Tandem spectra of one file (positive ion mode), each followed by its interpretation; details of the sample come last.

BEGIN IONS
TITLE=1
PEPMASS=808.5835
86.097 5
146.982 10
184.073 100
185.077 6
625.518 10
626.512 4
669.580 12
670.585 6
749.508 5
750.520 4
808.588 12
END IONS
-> Ion formula probably C44H84NNaO8P+. This scan alone may not settle the call. Retention 549 s.
Fragment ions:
  808.588 C44H84NNaO8P+ precursor
  749.508 C41H75NaO8P+ (loss of C3H9N)
  669.580 C42H78NaO4+ (loss of C2H6NO4P)
  146.982 C2H5NaO4P+
  86.097 C5H12N+

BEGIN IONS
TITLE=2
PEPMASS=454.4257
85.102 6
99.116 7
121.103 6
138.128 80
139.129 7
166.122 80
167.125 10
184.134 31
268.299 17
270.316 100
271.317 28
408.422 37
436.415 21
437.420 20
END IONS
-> [M+H]+ of C28H55NO3; a weak lead is 10-(octadecylamino)-10-oxodecanoic acid, CCCCCCCCCCCCCCCCCCNC(=O)CCCCCCCCC(=O)O or something close to it. Likely class: Fatty Acyls. Retention 587 s.
Ranked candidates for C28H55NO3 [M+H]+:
  10-(octadecylamino)-10-oxodecanoic acid, CCCCCCCCCCCCCCCCCCNC(=O)CCCCCCCCC(=O)O: 69%
  not listed: 31%
Fragment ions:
  436.415 C28H54NO2+ (loss of H2O)
  270.316 C18H40N+ (loss of C10H16O3)
  268.299 C18H38N+ (loss of C10H18O3)
  184.134 C10H18NO2+
  166.122 C10H16NO+
  138.128 C9H16N+

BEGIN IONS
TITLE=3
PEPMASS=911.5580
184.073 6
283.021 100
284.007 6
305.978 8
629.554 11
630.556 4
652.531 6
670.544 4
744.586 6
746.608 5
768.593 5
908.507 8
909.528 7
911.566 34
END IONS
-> Ion C47H85NaO13P+, likely [M+Na]+ of C47H85O13P; structure open. Retention 598 s.

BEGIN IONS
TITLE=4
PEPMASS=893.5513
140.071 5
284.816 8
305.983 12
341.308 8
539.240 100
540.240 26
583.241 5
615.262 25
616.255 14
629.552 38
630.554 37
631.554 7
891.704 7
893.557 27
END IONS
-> Ion formula probably C47H83NaO12P+. This ion alone may not settle the call. Retention 599 s.
Fragment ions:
  893.557 C47H83NaO12P+ precursor
  629.552 C41H73O4+

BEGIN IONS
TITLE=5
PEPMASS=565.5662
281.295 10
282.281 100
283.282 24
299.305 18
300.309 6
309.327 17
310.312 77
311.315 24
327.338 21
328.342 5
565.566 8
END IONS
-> Ion formula probably C36H73N2O2+. This spectrum alone may not be enough to confirm it. Retention 637 s.

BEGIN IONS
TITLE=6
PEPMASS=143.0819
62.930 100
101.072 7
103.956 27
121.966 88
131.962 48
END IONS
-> Ion formula probably C6H11N2O2+. Some main peaks are unassigned, so the spectrum may be mixed. Retention 789 s.

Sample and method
Acquired on: maXis
Sample: a blank or control run
Extract: ethanol
Method: C18 RP-UPLC, Bruker maXis Impact QTOF
Material: food
Title: ONR - Human Diet - QTOF
Tags: food
Repository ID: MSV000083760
